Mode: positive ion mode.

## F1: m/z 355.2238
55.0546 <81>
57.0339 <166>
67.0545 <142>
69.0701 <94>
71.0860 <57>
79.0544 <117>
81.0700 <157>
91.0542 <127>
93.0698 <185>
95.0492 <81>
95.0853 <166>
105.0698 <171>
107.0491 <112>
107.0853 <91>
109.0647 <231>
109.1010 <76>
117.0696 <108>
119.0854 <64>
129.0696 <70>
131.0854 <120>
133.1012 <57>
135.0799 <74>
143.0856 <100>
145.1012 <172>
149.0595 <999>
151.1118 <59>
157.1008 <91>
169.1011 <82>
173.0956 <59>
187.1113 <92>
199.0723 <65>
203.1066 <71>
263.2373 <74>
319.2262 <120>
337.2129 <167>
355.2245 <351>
Tentative composition C21H32NaO3+. Confidence 0.84. RT = 6.4 min.
Possible structures for C21H32O3 [M+Na]+ (probability): 0.11 Alfaxalone, CC(=O)C1CCC2C3CCC4CC(O)CCC4(C)C3C(=O)CC12C; 0.08 17alpha-hydroxypregnenolone, CC(=O)C1(O)CCC2C3CC=C4CC(O)CCC4(C)C3CCC21C; 0.81 not listed
Fragment ions: 55.0546 C4H7+; 57.0339 C3H5O+; 67.0545 C5H7+; 69.0701 C5H9+; 71.0860 C5H11+; 79.0544 C6H7+; 81.0700 C6H9+; 91.0542 C7H7+; 93.0698 C7H9+; 95.0492 C6H7O+; 95.0853 C7H11+; 105.0698 C8H9+; 107.0491 C7H7O+; 107.0853 C8H11+; 109.0647 C7H9O+; 109.1010 C8H13+; 117.0696 C9H9+; 119.0854 C9H11+; 129.0696 C10H9+; 131.0854 C10H11+; 133.1012 C10H13+; 135.0799 C9H11O+; 143.0856 C11H11+; 145.1012 C11H13+; 149.0595 C9H9O2+; 151.1118 C10H15O+; 157.1008 C12H13+; 169.1011 C13H13+; 173.0956 C12H13O+; 187.1113 C13H15O+; 199.0723 C11H12NaO2+; 203.1066 C13H15O2+; 263.2373 C18H31O+ loss of C3HNaO2; 319.2262 C20H31O3+ loss of CHNa; 337.2129 C21H30NaO2+ loss of H2O; 355.2245 C21H32NaO3+ (precursor)

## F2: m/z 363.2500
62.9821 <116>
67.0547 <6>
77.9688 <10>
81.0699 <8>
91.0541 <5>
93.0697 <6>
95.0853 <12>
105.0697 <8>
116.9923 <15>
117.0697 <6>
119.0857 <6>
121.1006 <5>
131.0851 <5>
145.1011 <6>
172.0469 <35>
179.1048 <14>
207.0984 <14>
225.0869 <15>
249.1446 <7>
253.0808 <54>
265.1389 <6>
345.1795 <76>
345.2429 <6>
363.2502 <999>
Tentative composition C20H36NaO4+. A better scan would help confirm this. RT = 6.3 min

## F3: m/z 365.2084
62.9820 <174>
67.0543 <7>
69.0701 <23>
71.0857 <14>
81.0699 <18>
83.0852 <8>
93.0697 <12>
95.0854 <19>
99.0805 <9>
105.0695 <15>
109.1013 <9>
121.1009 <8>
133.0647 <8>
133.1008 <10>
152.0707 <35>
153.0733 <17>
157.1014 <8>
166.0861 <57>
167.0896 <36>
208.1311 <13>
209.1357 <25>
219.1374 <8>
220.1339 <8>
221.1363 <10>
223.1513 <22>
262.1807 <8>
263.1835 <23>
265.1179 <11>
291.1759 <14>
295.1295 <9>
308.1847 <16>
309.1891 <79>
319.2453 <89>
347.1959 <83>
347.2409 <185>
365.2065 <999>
Tentative composition C22H30NaO3+. A better scan would help confirm this. RT = 6.4 min

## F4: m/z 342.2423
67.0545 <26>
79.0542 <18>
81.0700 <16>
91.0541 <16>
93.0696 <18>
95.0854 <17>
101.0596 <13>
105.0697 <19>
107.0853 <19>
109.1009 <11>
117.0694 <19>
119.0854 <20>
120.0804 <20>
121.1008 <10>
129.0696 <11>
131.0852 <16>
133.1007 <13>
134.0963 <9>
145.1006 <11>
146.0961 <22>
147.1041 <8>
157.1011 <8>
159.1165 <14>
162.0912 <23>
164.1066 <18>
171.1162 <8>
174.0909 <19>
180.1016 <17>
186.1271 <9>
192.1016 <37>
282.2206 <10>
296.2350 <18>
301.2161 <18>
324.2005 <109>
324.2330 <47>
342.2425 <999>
The ion is C22H32NO2+. Confidence 0.99. RT = 6.2 min.
Fragment ions: 67.0545 C5H7+; 79.0542 C6H7+; 81.0700 C6H9+; 91.0541 C7H7+; 93.0696 C7H9+; 95.0854 C7H11+; 101.0596 C5H9O2+; 105.0697 C8H9+; 107.0853 C8H11+; 109.1009 C8H13+; 117.0694 C9H9+; 119.0854 C9H11+; 120.0804 C8H10N+; 121.1008 C9H13+; 129.0696 C10H9+; 131.0852 C10H11+; 133.1007 C10H13+; 134.0963 C9H12N+; 145.1006 C11H13+; 146.0961 C10H12N+; 157.1011 C12H13+; 159.1165 C12H15+; 162.0912 C10H12NO+; 164.1066 C10H14NO+; 171.1162 C13H15+; 174.0909 C11H12NO+; 180.1016 C10H14NO2+; 186.1271 C13H16N+; 192.1016 C11H14NO2+; 282.2206 C20H28N+ loss of C2H4O2; 301.2161 C20H29O2+ loss of C2H3N; 342.2425 C22H32NO2+ (precursor)

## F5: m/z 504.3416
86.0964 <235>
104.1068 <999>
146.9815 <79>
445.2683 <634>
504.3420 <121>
A weak lead: LPC O-16:0, C24H52NO6P, [M+Na]+. Confidence 0.64. RT = 6.4 min.
Fragment ions: 86.0964 C5H12N+; 104.1068 C5H14NO+; 146.9815 C2H5NaO4P+; 445.2683 C21H43NaO6P+ loss of C3H9N; 504.3420 C24H52NNaO6P+ (precursor)

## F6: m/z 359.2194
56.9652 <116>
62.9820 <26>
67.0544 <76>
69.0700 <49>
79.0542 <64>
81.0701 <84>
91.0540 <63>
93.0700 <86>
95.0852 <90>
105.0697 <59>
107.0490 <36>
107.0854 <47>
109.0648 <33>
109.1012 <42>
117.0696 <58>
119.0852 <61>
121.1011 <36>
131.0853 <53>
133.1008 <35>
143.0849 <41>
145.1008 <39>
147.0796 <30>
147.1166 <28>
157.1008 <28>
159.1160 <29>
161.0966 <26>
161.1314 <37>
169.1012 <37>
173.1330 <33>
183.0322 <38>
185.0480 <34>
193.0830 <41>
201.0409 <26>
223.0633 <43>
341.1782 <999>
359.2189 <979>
Small ions: 131.0853 C10H11+, 119.0852 C9H11+, 117.0696 C9H9+, 105.0697 C8H9+, 95.0852 C7H11+, 93.0700 C7H9+, 91.0540 C7H7+, 81.0701 C6H9+, 79.0542 C6H7+, 67.0544 C5H7+. RT = 6.4 min

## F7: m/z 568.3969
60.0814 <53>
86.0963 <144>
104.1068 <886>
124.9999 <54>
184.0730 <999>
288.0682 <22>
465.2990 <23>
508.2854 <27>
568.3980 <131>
A weak lead: LPC 20:0;O, C28H58NO8P, [M+H]+. Confidence 0.78. RT = 6.4 min.
Fragment ions: 60.0814 C3H10N+; 86.0963 C5H12N+; 104.1068 C5H14NO+; 124.9999 C2H6O4P+; 184.0730 C5H15NO4P+; 568.3980 C28H59NO8P+ (precursor)

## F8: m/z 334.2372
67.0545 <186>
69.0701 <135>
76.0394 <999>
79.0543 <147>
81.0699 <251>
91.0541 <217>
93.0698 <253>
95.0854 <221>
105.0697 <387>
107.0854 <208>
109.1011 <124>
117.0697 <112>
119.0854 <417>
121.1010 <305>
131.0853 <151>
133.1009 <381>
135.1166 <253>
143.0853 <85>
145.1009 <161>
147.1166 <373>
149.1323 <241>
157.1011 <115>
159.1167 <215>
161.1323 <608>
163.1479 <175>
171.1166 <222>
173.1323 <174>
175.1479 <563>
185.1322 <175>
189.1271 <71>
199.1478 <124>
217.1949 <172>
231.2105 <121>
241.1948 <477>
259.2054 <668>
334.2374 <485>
A weak lead: FA 18:4 amide of glycine, C20H31NO3, [M+H]+. Confidence 0.51. RT = 6.3 min.
Fragment ions: 67.0545 C5H7+; 69.0701 C5H9+; 76.0394 C2H6NO2+; 79.0543 C6H7+; 81.0699 C6H9+; 91.0541 C7H7+; 93.0698 C7H9+; 95.0854 C7H11+; 105.0697 C8H9+; 107.0854 C8H11+; 109.1011 C8H13+; 117.0697 C9H9+; 119.0854 C9H11+; 121.1010 C9H13+; 131.0853 C10H11+; 133.1009 C10H13+; 135.1166 C10H15+; 143.0853 C11H11+; 145.1009 C11H13+; 147.1166 C11H15+; 149.1323 C11H17+; 157.1011 C12H13+; 159.1167 C12H15+; 161.1323 C12H17+; 163.1479 C12H19+; 171.1166 C13H15+; 173.1323 C13H17+; 175.1479 C13H19+; 185.1322 C14H17+; 189.1271 C13H17O+; 199.1478 C15H19+; 217.1949 C16H25+; 231.2105 C17H27+; 241.1948 C18H25+ loss of C2H7NO3; 259.2054 C18H27O+ loss of C2H5NO2; 334.2374 C20H32NO3+ (precursor)

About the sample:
Source given for the study: environmental samples
Instrument: Q Exactive
This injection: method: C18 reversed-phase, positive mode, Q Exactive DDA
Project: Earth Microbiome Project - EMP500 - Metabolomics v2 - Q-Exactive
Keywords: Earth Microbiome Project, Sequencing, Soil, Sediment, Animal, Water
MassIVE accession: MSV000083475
